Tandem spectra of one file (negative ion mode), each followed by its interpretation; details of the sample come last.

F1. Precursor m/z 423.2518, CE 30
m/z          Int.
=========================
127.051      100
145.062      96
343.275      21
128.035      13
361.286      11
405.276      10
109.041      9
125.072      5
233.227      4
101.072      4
Candidate ion formulas, none certain: C22H35N2O6- (89% of fragment height). The spectrum may be mixed. Eluted at 1.2 min.

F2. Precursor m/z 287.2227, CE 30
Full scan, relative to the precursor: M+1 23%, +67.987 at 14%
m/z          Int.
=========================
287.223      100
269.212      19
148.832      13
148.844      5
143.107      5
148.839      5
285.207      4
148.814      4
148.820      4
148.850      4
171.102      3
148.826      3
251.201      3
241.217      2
Peaks explained: 269.212 C16H29O3-, 251.201 C16H27O2-, 241.217 C15H29O2-, 171.102 C9H15O3-, 143.107 C8H15O2-. The ion is C16H31O4-. Eluted at 1.2 min.

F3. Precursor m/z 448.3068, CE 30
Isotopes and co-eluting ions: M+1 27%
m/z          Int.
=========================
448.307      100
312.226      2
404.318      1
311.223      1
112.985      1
Peaks explained: 404.318 C25H42NO3-, 311.223 C18H31O4-. Ion formula probably C26H42NO5-. Eluted at 1.2 min.

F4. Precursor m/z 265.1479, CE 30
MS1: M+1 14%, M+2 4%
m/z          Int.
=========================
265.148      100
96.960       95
Likely formula C12H26O4S ([M-H]-, ion C12H25O4S-). Class: Organic sulfuric acids and derivatives. Eluted at 1.2 min.
Chance of each structure for C12H26O4S [M-H]-: Dodecyl sulfate, CCCCCCCCCCCCOS(=O)(=O)O, p=0.30 | dodecan-5-yl hydrogen sulfate, CCCCCCCC(CCCC)OS(=O)(=O)O, p=0.04 | 2-butyloctyl hydrogen sulfate, CCCCCCC(CCCC)COS(=O)(=O)O, p=0.04 | dodecan-4-yl hydrogen sulfate, CCCCCCCCC(CCC)OS(=O)(=O)O, p=0.03 | other, p=0.59

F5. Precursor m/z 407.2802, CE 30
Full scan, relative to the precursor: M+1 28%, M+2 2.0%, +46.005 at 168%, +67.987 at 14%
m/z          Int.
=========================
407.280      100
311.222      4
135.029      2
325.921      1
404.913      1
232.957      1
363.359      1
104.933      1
Ion formula probably C24H39O5-. Eluted at 1.2 min.

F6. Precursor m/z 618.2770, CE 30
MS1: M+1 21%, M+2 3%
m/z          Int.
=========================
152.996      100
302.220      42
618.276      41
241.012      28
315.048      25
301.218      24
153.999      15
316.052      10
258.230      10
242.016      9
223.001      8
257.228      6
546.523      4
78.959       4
The ion is C29H46O12P-. Class: Glycerophospholipids. What was isolated is the M+1 isotope of that ion. Eluted at 1.2 min.

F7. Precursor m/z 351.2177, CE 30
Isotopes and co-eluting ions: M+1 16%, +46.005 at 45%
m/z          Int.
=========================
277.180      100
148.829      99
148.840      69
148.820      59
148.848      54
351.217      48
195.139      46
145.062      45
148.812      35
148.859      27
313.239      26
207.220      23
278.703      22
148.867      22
Ion formula probably C20H31O5-. This scan alone may not settle the call. Much of the strong signal is not assigned to this ion. Eluted at 1.2 min.

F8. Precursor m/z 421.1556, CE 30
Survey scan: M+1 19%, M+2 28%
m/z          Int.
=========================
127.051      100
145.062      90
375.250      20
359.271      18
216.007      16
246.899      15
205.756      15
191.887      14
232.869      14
Candidate ion formulas, none certain: C19H25N4O5S- (49% of fragment height). Eluted at 1.3 min.

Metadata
Organism or sample type: Helicoverpa armigera
Acquired on: Thermo Fusion Tribrid Orbitrap
Sample: medium: artificial diet; material: whole larvae; method: negative mode; time: early response (0.5-6 h); treatment: artificial diet with rCanPI-7 protease inhibitor; chromatography: Reversed phase; ACQUITY UPLC HSS T3 (100 x 2.1mm,1.8um)
Study: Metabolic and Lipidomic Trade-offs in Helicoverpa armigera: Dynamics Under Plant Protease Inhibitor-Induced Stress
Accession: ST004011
